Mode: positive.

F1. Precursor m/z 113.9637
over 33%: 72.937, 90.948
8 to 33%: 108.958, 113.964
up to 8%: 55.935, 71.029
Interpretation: Reads as iron adduct ion (FeC2H4NO+). Confidence 0.97. Retention time: 0.6 min.

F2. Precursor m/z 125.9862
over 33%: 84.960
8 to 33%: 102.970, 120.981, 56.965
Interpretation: Reads as calcium adduct ion (CaC3H4NO2+). Confidence 0.65. Retention time: 0.6 min.

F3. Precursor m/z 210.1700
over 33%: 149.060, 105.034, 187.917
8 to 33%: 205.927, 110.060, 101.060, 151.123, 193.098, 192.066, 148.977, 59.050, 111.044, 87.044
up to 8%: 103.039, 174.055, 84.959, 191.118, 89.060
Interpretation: Tentative composition C9H24NO4+. The call may need more than this one scan. Some main peaks are unassigned, so the spectrum may be mixed. Retention time: 0.5 min.

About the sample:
Species: Homo sapiens
Acquired on: Q Exactive
Preparation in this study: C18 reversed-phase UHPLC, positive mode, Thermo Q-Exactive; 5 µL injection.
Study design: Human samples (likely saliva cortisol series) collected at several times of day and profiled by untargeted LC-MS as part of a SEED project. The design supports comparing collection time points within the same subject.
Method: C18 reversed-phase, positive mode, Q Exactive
Time: waking
Project: SEED - - part 1 Jan 2018
Tags: SEED, Human
